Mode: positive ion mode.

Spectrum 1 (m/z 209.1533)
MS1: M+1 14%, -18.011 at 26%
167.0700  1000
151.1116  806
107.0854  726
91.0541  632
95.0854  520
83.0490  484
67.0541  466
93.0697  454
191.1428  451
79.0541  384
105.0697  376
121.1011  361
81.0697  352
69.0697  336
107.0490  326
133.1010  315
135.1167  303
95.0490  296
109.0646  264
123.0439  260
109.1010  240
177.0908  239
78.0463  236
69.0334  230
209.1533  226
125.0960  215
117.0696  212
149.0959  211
Likely formula C13H20O2 ([M+H]+, ion C13H21O2+). RT 5.6 min. Collision energy 60.
Structure candidates for C13H20O2 [M+H]+, most likely first: CC(=O)C=CC12OC1(C)CCCC2(C)C (0.41); 3,3,5-trimethyl-4-[(E)-3-oxobut-1-enyl]cyclohexan-1-one, CC(=O)C=CC1C(C)CC(=O)CC1(C)C (0.07); none of these (0.52)
Annotated peaks: m/z 67.0541 C5H7+; m/z 69.0334 C4H5O+; m/z 69.0697 C5H9+; m/z 78.0463 C6H6+•; m/z 79.0541 C6H7+; m/z 81.0697 C6H9+; m/z 83.0490 C5H7O+; m/z 91.0541 C7H7+; m/z 93.0697 C7H9+; m/z 95.0490 C6H7O+; m/z 95.0854 C7H11+; m/z 105.0697 C8H9+; m/z 107.0490 C7H7O+; m/z 107.0854 C8H11+; m/z 109.0646 C7H9O+; m/z 109.1010 C8H13+; m/z 121.1011 C9H13+; m/z 123.0439 C7H7O2+; m/z 125.0960 C8H13O+; m/z 133.1010 C10H13+; m/z 135.1167 C10H15+; m/z 149.0959 C10H13O+; m/z 151.1116 C10H15O+; m/z 191.1428 C13H19O+; m/z 209.1533 precursor

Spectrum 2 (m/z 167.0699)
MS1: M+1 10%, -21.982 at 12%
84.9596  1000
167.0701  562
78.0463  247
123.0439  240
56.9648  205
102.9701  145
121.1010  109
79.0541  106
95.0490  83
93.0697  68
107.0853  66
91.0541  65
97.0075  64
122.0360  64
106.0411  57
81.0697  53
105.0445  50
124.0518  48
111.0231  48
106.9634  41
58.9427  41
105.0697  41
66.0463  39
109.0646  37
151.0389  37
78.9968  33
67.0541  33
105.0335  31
Composition C9H11O3+; not identified further. Much of the strong signal is not assigned to this ion. RT 5.6 min. Collision energy 60.

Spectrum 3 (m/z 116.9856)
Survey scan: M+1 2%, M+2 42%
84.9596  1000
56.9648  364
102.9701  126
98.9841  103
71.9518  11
Likely inorganic or metal-containing ion. RT 5.6 min. Collision energy 60.

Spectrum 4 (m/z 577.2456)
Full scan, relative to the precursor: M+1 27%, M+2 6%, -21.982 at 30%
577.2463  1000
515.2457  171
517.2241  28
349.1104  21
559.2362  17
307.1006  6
Neutral losses: H2O to 559.2362, C2H4O2 to 517.2241. RT 5.6 min. Collision energy 60.

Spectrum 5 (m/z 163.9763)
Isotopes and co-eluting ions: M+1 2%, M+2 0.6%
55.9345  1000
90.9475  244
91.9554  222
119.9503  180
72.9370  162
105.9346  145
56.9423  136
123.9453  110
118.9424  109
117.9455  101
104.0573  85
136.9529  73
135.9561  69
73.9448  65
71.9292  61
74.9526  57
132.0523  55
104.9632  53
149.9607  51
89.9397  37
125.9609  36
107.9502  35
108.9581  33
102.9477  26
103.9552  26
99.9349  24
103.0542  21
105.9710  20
Likely inorganic or metal-containing ion. RT 5.7 min. Collision energy 60.

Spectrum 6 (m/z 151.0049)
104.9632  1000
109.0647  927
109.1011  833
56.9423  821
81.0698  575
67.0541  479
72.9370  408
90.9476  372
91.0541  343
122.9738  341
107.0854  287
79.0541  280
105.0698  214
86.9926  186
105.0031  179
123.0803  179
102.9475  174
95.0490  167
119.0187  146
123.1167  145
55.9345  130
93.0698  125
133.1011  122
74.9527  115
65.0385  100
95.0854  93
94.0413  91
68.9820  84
Neutral losses: C2H4 to 122.9738, C2H6O to 104.9632. The spectrum may be mixed. RT 5.7 min. Collision energy 60.

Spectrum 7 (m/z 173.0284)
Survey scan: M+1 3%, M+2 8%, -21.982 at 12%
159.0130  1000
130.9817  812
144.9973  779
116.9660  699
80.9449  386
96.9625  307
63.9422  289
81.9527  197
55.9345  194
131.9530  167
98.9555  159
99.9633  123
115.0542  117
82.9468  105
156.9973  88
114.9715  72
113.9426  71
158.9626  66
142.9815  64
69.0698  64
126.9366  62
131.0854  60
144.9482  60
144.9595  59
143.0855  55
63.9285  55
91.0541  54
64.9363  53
Likely inorganic or metal-containing ion. RT 5.7 min. Collision energy 60.

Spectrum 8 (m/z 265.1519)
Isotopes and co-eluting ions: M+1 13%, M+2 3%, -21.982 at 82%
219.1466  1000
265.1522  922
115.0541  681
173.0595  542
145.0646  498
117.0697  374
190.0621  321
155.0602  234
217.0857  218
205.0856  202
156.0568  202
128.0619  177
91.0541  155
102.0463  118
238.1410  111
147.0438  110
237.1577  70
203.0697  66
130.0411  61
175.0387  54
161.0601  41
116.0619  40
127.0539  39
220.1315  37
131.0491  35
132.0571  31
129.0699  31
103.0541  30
Likely formula C12H22N2O3 ([M+Na]+, ion C12H22N2NaO3+). This ion alone may not settle the call. RT 5.7 min. Collision energy 60.
Annotated peaks: m/z 91.0541 C7H7+; m/z 102.0463 C8H6+•; m/z 115.0541 C9H7+; m/z 117.0697 C9H9+; m/z 128.0619 C10H8+•; m/z 145.0646 C10H9O+; m/z 219.1466 C11H20N2NaO+; m/z 237.1577 C11H22N2NaO2+; m/z 238.1410 C11H21NNaO3+; m/z 265.1522 precursor

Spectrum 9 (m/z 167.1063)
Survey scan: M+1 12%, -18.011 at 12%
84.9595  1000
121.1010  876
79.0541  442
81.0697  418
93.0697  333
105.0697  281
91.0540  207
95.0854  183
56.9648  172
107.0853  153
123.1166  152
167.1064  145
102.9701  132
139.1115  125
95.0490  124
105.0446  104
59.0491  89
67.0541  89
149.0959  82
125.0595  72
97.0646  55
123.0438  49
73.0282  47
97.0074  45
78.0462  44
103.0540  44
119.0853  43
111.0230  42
Likely formula C10H14O2 ([M+H]+, ion C10H15O2+). RT 5.7 min. Collision energy 60.
Annotated peaks: m/z 59.0491 C3H7O+; m/z 67.0541 C5H7+; m/z 73.0282 C3H5O2+; m/z 79.0541 C6H7+; m/z 81.0697 C6H9+; m/z 91.0540 C7H7+; m/z 93.0697 C7H9+; m/z 95.0490 C6H7O+; m/z 95.0854 C7H11+; m/z 97.0646 C6H9O+; m/z 103.0540 C8H7+; m/z 105.0697 C8H9+; m/z 107.0853 C8H11+; m/z 119.0853 C9H11+; m/z 121.1010 C9H13+; m/z 123.0438 C7H7O2+; m/z 123.1166 C9H15+; m/z 125.0595 C7H9O2+; m/z 139.1115 C9H15O+; m/z 149.0959 C10H13O+; m/z 167.1064 precursor

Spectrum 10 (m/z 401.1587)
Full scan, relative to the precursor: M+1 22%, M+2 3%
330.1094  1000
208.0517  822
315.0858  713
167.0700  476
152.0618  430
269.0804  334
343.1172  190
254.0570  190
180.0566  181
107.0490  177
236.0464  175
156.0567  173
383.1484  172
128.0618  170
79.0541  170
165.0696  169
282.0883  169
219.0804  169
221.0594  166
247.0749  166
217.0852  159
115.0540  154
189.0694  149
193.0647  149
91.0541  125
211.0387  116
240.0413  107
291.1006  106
Likely syringaresinol, COc1cc(C2OCC3C(c4cc(OC)c(O)c(OC)c4)OCC23)cc(OC)c1O or a close isomer (C22H26O8, [M+H-H2O]+). RT 5.7 min. Collision energy 60.
Structure candidates, most likely first: syringaresinol, COc1cc(C2OCC3C(c4cc(OC)c(O)c(OC)c4)OCC23)cc(OC)c1O as [M+H-H2O]+ (0.29); COc1cc(-c2oc(-c3cc(OC)c(O)c(OC)c3)c(C)c2C)cc(OC)c1O as [M+H]+ (0.04); none of these (0.67)
Annotated peaks: m/z 79.0541 C6H7+; m/z 91.0541 C7H7+; m/z 107.0490 C7H7O+; m/z 115.0540 C9H7+; m/z 128.0618 C10H8+•; m/z 152.0618 C12H8+•; m/z 156.0567 C11H8O+•; m/z 165.0696 C13H9+; m/z 167.0700 C9H11O3+; m/z 180.0566 C13H8O+•; m/z 189.0694 C15H9+; m/z 193.0647 C14H9O+; m/z 208.0517 C14H8O2+•; m/z 211.0387 C13H7O3+; m/z 217.0852 C13H13O3+; m/z 219.0804 C16H11O+; m/z 221.0594 C15H9O2+; m/z 236.0464 C15H8O3+•; m/z 240.0413 C14H8O4+•; m/z 254.0570 C15H10O4+•; m/z 269.0804 C16H13O4+; m/z 282.0883 C17H14O4+•; m/z 291.1006 C19H15O3+; m/z 315.0858 C17H15O6+; m/z 330.1094 C18H18O6+•; m/z 343.1172 C19H19O6+; m/z 383.1484 C22H23O6+

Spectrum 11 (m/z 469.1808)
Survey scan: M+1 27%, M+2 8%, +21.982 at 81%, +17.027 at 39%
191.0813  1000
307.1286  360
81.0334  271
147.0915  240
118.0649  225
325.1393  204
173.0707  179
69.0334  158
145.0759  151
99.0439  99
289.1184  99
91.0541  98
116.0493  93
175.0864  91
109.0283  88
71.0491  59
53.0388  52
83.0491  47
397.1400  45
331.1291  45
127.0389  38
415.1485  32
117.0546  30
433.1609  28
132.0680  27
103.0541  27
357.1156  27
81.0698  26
Best ion formula, uncertain: C21H29N2O10+. A better scan would help confirm this. RT 5.7 min. Collision energy 60.
Annotated peaks: m/z 53.0388 C4H5+; m/z 69.0334 C4H5O+; m/z 71.0491 C4H7O+; m/z 81.0334 C5H5O+; m/z 83.0491 C5H7O+; m/z 91.0541 C7H7+; m/z 99.0439 C5H7O2+; m/z 109.0283 C6H5O2+; m/z 116.0493 C8H6N+; m/z 118.0649 C8H8N+; m/z 145.0759 C9H9N2+; m/z 147.0915 C9H11N2+; m/z 173.0707 C10H9N2O+; m/z 175.0864 C10H11N2O+; m/z 191.0813 C10H11N2O2+; m/z 289.1184 C15H17N2O4+; m/z 307.1286 C15H19N2O5+; m/z 325.1393 C15H21N2O6+; m/z 331.1291 C17H19N2O5+; m/z 397.1400 C21H21N2O6+

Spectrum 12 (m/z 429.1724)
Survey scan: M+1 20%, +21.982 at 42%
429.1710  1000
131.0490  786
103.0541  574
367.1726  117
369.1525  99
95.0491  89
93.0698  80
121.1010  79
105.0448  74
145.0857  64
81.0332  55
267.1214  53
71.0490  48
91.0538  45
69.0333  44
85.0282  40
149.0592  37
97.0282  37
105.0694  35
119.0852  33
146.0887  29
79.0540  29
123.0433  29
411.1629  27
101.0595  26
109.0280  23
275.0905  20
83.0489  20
Neutral losses: C2H4O2 to 369.1525. Tentative formulas, best first: C16H25N6O8+ (score 0.57, explains 97%). Top candidate: [M+H]+ of C16H24N6O8. Assuming C16H25N6O8+: fragments: 367.1726 C15H23N6O5+, 149.0592 C9H9O2+, 145.0857 C7H13O3+, 131.0490 C9H7O+, 121.1010 C9H13+, 119.0852 C9H11+, 105.0694 C8H9+, 105.0448 C6H5N2+, 103.0541 C8H7+, 97.0282 C5H5O2+, 95.0491 C6H7O+, 93.0698 C7H9+, 91.0538 C7H7+, 85.0282 C4H5O2+, 81.0332 C5H5O+, 71.0490 C4H7O+, 69.0333 C4H5O+. RT 5.7 min. Collision energy 60.

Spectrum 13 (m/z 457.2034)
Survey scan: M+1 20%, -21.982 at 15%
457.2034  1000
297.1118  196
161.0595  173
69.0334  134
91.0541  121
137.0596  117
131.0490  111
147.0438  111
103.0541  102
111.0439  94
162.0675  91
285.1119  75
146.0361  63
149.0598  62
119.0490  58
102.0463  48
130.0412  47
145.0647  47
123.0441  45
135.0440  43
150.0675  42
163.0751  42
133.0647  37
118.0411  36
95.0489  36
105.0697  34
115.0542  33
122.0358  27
Low-mass fragments fit 137.0596 C8H9O2+, 123.0441 C7H7O2+, 115.0542 C9H7+, 111.0439 C6H7O2+, 105.0697 C8H9+, 103.0541 C8H7+, 95.0489 C6H7O+, 91.0541 C7H7+, 69.0334 C4H5O+. Tentative formulas, best first: C20H34NaO10+ (score 0.44, explains 92%); C26H33O5S+ (score 0.29, explains 100%). RT 5.7 min. Collision energy 60.

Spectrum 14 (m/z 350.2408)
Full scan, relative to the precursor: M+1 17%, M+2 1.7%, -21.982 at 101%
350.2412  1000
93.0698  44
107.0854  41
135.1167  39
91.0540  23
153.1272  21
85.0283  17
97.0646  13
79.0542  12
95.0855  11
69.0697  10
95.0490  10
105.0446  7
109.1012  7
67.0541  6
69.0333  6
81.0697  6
Likely formula C17H33N3O3 ([M+Na]+, ion C17H33N3NaO3+). Likely class: Fatty Acyls. This ion alone may not settle the call. RT 5.8 min. Collision energy 60.
Annotated peaks: m/z 67.0541 C5H7+; m/z 69.0333 C4H5O+; m/z 69.0697 C5H9+; m/z 79.0542 C6H7+; m/z 81.0697 C6H9+; m/z 85.0283 C4H5O2+; m/z 91.0540 C7H7+; m/z 93.0698 C7H9+; m/z 95.0490 C6H7O+; m/z 95.0855 C7H11+; m/z 97.0646 C6H9O+; m/z 105.0446 C6H5N2+; m/z 107.0854 C8H11+; m/z 109.1012 C8H13+; m/z 135.1167 C10H15+; m/z 153.1272 C10H17O+; m/z 350.2412 precursor

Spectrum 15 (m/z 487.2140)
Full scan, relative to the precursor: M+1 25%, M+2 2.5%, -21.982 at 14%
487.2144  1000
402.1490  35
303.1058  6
Best ion formula, uncertain: C21H36NaO11+. A better scan would help confirm this. RT 5.8 min. Collision energy 60.

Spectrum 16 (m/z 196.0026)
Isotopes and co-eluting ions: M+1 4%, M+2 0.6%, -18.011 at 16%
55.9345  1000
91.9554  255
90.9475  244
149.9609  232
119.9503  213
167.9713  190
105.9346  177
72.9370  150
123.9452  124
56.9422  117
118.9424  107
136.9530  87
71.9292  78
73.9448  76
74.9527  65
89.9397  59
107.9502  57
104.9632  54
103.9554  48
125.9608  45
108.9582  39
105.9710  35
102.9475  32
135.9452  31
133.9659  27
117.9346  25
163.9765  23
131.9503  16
Likely inorganic or metal-containing ion. RT 5.8 min. Collision energy 60.

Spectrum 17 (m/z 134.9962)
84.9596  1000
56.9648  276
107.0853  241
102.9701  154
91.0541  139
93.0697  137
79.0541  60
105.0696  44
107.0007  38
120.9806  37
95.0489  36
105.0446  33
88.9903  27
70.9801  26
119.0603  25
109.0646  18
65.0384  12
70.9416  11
Reads as calcium adduct ion (CaC2H7O4+). The spectrum may be mixed. RT 5.8 min. Collision energy 60.

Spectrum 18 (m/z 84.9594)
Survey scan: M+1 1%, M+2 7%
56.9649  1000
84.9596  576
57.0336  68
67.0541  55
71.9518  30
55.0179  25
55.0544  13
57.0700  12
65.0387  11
Likely inorganic or metal-containing ion. RT 5.8 min. Collision energy 60.

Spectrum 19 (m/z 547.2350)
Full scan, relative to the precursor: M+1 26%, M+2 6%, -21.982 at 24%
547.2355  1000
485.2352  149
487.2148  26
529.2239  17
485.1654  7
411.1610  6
Likely formula C23H40O13 ([M+Na]+, ion C23H40NaO13+). This ion alone may not settle the call. RT 5.8 min. Collision energy 60.
Annotated peaks: m/z 411.1610 C18H28NaO9+; m/z 485.2352 C22H38NaO10+; m/z 487.2148 C21H36NaO11+; m/z 529.2239 C23H38NaO12+; m/z 547.2355 precursor

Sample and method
Mass spectrometer: Thermo Q Exactive Orbitrap
Run type: pooled QC
Method: positive mode
Sample: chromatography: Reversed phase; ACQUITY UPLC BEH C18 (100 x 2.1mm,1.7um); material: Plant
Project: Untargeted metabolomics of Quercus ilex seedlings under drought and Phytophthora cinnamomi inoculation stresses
